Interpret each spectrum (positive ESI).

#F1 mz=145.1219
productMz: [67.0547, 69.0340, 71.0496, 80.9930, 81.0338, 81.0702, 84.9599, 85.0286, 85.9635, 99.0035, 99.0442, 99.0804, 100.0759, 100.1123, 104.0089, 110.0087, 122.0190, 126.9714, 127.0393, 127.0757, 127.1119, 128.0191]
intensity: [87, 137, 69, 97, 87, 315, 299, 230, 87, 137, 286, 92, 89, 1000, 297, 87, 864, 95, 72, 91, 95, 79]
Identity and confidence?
Likely formula C8H16O2 ([M+H]+, ion C8H17O2+). Some main peaks are unassigned, so the spectrum may be mixed. RT = 328 s

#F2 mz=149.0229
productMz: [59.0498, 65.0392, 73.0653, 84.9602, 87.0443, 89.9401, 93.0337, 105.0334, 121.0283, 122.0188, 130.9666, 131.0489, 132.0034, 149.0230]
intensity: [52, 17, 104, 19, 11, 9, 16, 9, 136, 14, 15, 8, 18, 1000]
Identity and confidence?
Composition C8H5O3+; not identified further. A better scan would help confirm this. RT = 328 s

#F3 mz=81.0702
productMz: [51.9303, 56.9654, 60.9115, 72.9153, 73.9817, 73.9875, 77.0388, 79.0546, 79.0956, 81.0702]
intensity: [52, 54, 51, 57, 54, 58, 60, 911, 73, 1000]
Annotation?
Composition C6H9+; not identified further. A better scan would help confirm this. RT = 329 s

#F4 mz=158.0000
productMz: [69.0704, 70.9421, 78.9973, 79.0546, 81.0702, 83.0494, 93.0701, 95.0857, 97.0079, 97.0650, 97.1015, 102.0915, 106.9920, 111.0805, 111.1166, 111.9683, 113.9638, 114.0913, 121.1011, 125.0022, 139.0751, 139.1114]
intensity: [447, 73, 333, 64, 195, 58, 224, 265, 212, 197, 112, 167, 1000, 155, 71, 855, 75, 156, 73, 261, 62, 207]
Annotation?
No confident match or formula. RT = 330 s

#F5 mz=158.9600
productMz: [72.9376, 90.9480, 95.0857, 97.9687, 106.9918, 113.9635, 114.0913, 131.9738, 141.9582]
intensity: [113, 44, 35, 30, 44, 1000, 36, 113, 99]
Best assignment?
Likely inorganic or metal-containing ion. Confidence 0.80. RT = 330 s

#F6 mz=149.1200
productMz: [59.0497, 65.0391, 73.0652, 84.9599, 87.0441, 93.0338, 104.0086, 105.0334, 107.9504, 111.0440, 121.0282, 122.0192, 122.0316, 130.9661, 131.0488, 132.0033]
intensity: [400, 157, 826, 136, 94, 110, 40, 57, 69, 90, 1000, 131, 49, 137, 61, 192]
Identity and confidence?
No annotation. RT = 330 s

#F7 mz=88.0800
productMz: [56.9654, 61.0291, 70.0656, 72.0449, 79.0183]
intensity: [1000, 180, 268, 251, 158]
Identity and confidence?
Unassigned. RT = 330 s

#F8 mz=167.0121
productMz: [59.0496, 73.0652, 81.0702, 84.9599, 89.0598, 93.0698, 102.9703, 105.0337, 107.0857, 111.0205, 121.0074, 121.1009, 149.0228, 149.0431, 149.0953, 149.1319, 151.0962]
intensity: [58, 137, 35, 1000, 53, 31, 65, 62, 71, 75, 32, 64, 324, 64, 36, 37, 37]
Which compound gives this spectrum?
By mass alone: 59.0496 C3H7O+. RT = 331 s

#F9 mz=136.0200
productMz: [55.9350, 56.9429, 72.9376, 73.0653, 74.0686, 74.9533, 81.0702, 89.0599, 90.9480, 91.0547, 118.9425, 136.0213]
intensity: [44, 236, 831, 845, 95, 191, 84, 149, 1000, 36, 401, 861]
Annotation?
Not annotated. RT = 332 s

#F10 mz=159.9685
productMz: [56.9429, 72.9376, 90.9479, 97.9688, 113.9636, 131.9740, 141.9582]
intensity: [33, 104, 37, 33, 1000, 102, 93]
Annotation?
Likely inorganic or metal-containing ion. Confidence 0.80. RT = 333 s

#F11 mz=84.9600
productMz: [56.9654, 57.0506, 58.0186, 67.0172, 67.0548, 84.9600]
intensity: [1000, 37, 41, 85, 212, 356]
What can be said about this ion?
Mass differences fit CO to 56.9654. RT = 333 s

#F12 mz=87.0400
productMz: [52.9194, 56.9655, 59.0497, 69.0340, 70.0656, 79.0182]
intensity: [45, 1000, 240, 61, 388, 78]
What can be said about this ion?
Not annotated. RT = 333 s

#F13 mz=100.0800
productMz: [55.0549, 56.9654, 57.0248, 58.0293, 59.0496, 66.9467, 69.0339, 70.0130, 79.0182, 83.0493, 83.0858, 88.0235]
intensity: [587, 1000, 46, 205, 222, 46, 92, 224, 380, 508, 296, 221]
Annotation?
Not annotated. RT = 335 s

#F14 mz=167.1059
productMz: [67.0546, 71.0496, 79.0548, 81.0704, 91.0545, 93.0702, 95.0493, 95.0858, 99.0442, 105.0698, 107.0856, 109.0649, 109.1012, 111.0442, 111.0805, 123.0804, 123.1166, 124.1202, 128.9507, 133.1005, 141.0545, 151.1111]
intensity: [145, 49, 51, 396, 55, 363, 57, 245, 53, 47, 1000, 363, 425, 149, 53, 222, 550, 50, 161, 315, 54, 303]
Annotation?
Likely formula C10H14O2 ([M+H]+, ion C10H15O2+). Confidence 0.76. RT = 335 s.
Candidates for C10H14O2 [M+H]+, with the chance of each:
Nepetalactone, CC1=COC(=O)C2C(C)CCC12: 0.07
Wine lactone, CC1=CC2OC(=O)C(C)C2CC1: 0.04
not listed: 0.89
Annotated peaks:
m/z 67.0546 C5H7+
m/z 71.0496 C4H7O+ loss of C6H8O
m/z 79.0548 C6H7+ loss of C4H8O2
m/z 81.0704 C6H9+ loss of C4H6O2
m/z 91.0545 C7H7+ loss of C3H8O2
m/z 93.0702 C7H9+ loss of C3H6O2
m/z 95.0493 C6H7O+ loss of C4H8O
m/z 95.0858 C7H11+ loss of C3H4O2
m/z 99.0442 C5H7O2+ loss of C5H8
m/z 105.0698 C8H9+ loss of C2H6O2
m/z 107.0856 C8H11+ loss of C2H4O2
m/z 109.0649 C7H9O+ loss of C3H6O
m/z 109.1012 C8H13+ loss of C2H2O2
m/z 111.0442 C6H7O2+ loss of C4H8
m/z 111.0805 C7H11O+ loss of C3H4O
m/z 123.0804 C8H11O+ loss of C2H4O
m/z 123.1166 C9H15+ loss of CO2

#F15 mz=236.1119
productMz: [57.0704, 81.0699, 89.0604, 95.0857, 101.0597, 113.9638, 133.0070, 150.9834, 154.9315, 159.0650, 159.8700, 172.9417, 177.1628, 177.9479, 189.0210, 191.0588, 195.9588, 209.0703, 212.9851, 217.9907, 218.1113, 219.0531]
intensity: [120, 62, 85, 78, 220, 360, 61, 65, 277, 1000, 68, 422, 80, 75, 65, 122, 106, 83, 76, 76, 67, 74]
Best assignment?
[M+NH4]+ of C9H14O6; best candidate, uncertain: triacetin, CC(=O)OCC(COC(C)=O)OC(C)=O. Confidence 0.55. RT = 336 s.
Candidates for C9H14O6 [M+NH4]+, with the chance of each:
triacetin, CC(=O)OCC(COC(C)=O)OC(C)=O: 0.55
1,1-diacetyloxypropan-2-yl acetate, CC(=O)OC(C)C(OC(C)=O)OC(C)=O: 0.07
not listed: 0.38
Annotated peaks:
m/z 57.0704 C4H9+
m/z 81.0699 C6H9+
m/z 89.0604 C4H9O2+
m/z 95.0857 C7H11+
m/z 101.0597 C5H9O2+
m/z 159.0650 C7H11O4+ loss of C2H7NO2

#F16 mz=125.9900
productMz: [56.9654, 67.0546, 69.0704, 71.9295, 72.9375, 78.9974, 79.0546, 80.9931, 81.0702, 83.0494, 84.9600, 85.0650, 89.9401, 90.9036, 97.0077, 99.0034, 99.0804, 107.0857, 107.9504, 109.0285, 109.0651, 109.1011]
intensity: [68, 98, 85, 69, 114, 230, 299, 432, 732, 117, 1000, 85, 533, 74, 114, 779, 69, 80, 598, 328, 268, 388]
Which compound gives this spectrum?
Not annotated. RT = 337 s

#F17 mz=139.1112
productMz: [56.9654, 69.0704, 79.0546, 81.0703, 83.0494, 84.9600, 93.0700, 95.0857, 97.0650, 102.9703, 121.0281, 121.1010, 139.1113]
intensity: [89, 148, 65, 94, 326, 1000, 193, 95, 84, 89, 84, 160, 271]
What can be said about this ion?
Composition C9H15O+; not identified further. RT = 339 s

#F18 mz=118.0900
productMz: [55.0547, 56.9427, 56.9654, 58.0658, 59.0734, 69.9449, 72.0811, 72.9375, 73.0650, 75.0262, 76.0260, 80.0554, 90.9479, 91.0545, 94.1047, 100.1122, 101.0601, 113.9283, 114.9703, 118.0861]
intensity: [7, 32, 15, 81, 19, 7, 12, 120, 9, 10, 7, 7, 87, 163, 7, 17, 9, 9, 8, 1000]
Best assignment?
No annotation. RT = 339 s

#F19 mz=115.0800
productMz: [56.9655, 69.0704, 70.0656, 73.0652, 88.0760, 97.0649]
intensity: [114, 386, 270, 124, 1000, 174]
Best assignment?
Unassigned. RT = 340 s

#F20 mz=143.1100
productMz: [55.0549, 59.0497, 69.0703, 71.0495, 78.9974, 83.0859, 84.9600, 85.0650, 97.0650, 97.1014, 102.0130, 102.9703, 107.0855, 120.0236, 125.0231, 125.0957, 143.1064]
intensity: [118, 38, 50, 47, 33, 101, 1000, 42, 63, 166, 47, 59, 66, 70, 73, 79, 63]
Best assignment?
No annotation. RT = 340 s

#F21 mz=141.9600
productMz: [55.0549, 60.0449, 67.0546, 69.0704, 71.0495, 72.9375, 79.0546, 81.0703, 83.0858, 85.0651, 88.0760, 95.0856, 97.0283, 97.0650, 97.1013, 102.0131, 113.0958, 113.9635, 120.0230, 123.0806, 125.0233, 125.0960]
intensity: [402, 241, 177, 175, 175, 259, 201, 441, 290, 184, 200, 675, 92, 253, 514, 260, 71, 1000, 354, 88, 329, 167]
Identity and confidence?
No confident match or formula. RT = 341 s

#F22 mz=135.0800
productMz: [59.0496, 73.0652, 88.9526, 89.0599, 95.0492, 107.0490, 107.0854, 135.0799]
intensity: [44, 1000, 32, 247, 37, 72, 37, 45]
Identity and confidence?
Composition C9H11O+; not identified further. RT = 341 s

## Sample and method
Listed for the study as a whole: Bacteria, Fungi
MS platform: Q Exactive Plus
Material: building material coupon swab
Setting: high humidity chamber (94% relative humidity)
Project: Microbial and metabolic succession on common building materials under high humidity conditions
Tags: metabolomics, built environment
